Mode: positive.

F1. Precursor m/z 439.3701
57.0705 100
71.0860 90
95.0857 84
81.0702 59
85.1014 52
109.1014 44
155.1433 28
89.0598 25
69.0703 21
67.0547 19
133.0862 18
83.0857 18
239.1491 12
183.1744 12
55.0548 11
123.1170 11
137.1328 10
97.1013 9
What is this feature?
Low-mass fragments fit 155.1433 C10H19O+, 137.1328 C10H17+, 133.0862 C6H13O3+, 123.1170 C9H15+, 109.1014 C8H13+, 97.1013 C7H13+, 95.0857 C7H11+, 89.0598 C4H9O2+, 85.1014 C6H13+, 83.0857 C6H11+, 81.0702 C6H9+, 71.0860 C5H11+, 69.0703 C5H9+, 67.0547 C5H7+, 55.0548 C4H7+. RT = 7.8 min

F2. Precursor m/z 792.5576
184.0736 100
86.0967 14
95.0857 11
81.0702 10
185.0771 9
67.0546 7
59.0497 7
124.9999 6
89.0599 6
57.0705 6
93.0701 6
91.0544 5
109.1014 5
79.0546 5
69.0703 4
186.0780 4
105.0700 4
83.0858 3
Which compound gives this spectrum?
Ion formula probably C45H79NO8P+. Estimated probability 0.85. RT = 6.7 min.
Assigned peaks: 57.0705 C4H9+ | 59.0497 C3H7O+ | 67.0546 C5H7+ | 79.0546 C6H7+ | 81.0702 C6H9+ | 86.0967 C5H12N+ | 91.0544 C7H7+ | 93.0701 C7H9+ | 95.0857 C7H11+ | 109.1014 C8H13+ | 124.9999 C2H6O4P+ | 184.0736 C5H15NO4P+

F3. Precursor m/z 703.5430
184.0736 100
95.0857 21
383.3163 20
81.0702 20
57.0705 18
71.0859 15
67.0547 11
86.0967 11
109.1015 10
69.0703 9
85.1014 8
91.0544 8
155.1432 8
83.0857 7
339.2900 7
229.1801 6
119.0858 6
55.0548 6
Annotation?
Low-mass fragments fit 155.1432 C10H19O+, 119.0858 C9H11+, 109.1015 C8H13+, 95.0857 C7H11+, 91.0544 C7H7+, 86.0967 C5H12N+, 85.1014 C6H13+, 83.0857 C6H11+, 81.0702 C6H9+, 71.0859 C5H11+, 69.0703 C5H9+, 67.0547 C5H7+. RT = 7.0 min

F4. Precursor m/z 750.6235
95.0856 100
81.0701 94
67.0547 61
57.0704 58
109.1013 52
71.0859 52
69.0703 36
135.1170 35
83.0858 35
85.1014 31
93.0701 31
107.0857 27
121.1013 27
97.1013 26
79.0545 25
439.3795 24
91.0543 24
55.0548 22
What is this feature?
Ion formula probably C45H84NO7+. Another ion of the same compound would help confirm this. Estimated probability 0.57. RT = 8.1 min.
Assigned peaks: 55.0548 C4H7+ | 57.0704 C4H9+ | 67.0547 C5H7+ | 69.0703 C5H9+ | 71.0859 C5H11+ | 79.0545 C6H7+ | 81.0701 C6H9+ | 83.0858 C6H11+ | 85.1014 C6H13+ | 91.0543 C7H7+ | 93.0701 C7H9+ | 95.0856 C7H11+ | 97.1013 C7H13+ | 107.0857 C8H11+ | 109.1013 C8H13+ | 121.1013 C9H13+ | 135.1170 C10H15+ | 439.3795 C27H51O4+

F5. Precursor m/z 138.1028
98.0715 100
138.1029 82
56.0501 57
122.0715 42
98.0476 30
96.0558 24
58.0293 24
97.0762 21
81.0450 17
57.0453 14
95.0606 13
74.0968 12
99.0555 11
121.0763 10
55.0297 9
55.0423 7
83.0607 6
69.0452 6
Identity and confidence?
C7H12N3+; most likely C7H11N3 as [M+H]+. No structure assigned. Estimated probability 0.81. RT = 7.3 min.
Assigned peaks: 55.0297 C2H3N2+ loss of C5H9N | 56.0501 C3H6N+ loss of C4H6N2 | 57.0453 C2H5N2+ loss of C5H7N | 69.0452 C3H5N2+ loss of C4H7N | 81.0450 C4H5N2+ loss of C3H7N | 83.0607 C4H7N2+ loss of C3H5N | 95.0606 C5H7N2+ loss of C2H5N | 96.0558 C4H6N3+ loss of C3H6 | 97.0762 C5H9N2+ loss of C2H3N | 98.0715 C4H8N3+ loss of C3H4 | 121.0763 C7H9N2+ loss of NH3 | 122.0715 C6H8N3+ loss of CH4 | 138.1029 precursor

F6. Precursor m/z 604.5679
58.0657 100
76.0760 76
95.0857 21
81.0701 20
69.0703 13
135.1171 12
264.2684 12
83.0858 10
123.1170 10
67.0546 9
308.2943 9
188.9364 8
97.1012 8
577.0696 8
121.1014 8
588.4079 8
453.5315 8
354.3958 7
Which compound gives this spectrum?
Ranked ion formulas (unconfirmed): C39H74NO3+ (score 0.79, explains 74%). The first would be C39H73NO3 as [M+H]+. Under C39H74NO3+: main product ions: 308.2943 C20H38NO+, 264.2684 C18H34N+, 135.1171 C10H15+, 123.1170 C9H15+, 121.1014 C9H13+, 97.1012 C7H13+, 95.0857 C7H11+, 83.0858 C6H11+, 81.0701 C6H9+, 76.0760 C3H10NO+, 69.0703 C5H9+, 67.0546 C5H7+, 58.0657 C3H8N+. RT = 7.3 min

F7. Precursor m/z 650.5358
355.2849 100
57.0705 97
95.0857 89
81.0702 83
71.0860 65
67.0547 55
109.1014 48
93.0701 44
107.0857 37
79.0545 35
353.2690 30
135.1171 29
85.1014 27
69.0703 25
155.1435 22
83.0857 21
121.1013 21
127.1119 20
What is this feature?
C39H72NO6+; most likely C39H68O6 as [M+NH4]+. No structure assigned. Class: Glycerolipids. Estimated probability 0.95. RT = 7.4 min.
Assigned peaks: 57.0705 C4H9+ | 67.0547 C5H7+ | 69.0703 C5H9+ | 71.0860 C5H11+ | 79.0545 C6H7+ | 81.0702 C6H9+ | 83.0857 C6H11+ | 85.1014 C6H13+ | 93.0701 C7H9+ | 95.0857 C7H11+ | 107.0857 C8H11+ | 109.1014 C8H13+ | 121.1013 C9H13+ | 127.1119 C8H15O+ | 135.1171 C10H15+ | 155.1435 C10H19O+ | 353.2690 C21H37O4+ | 355.2849 C21H39O4+

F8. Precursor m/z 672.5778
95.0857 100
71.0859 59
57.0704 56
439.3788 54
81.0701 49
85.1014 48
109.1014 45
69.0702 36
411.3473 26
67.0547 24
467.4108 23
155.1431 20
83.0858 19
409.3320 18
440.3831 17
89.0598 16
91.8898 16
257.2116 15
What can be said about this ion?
Ion formula probably C39H78NO7+. RT = 6.5 min.
Assigned peaks: 57.0704 C4H9+ | 67.0547 C5H7+ | 69.0702 C5H9+ | 71.0859 C5H11+ | 81.0701 C6H9+ | 83.0858 C6H11+ | 85.1014 C6H13+ | 95.0857 C7H11+ | 109.1014 C8H13+ | 155.1431 C10H19O+ | 257.2116 C15H29O3+ | 411.3473 C25H47O4+ | 439.3788 C27H51O4+ | 467.4108 C29H55O4+

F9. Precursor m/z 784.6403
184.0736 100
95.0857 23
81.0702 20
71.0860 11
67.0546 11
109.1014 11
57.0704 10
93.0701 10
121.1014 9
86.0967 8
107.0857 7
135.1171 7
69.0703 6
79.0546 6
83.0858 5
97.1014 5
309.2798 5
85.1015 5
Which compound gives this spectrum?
Low-mass fragments fit 135.1171 C10H15+, 121.1014 C9H13+, 109.1014 C8H13+, 107.0857 C8H11+, 95.0857 C7H11+, 93.0701 C7H9+, 86.0967 C5H12N+, 83.0858 C6H11+, 81.0702 C6H9+, 79.0546 C6H7+, 71.0860 C5H11+, 69.0703 C5H9+, 67.0546 C5H7+, 57.0704 C4H9+. RT = 7.5 min

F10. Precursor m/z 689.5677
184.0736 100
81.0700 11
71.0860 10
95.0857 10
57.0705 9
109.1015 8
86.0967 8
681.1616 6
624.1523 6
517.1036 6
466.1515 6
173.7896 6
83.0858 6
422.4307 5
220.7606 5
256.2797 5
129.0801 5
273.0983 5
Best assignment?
Low-mass fragments fit 109.1015 C8H13+, 95.0857 C7H11+, 86.0967 C5H12N+, 83.0858 C6H11+, 81.0700 C6H9+, 71.0860 C5H11+. RT = 8.1 min

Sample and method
MS platform: Q Exactive
Run details: method: C18 positive mode DDA Q Exactive; run type: pooled QC
Data set: Maternal Infant Mouse Antibiotics
MassIVE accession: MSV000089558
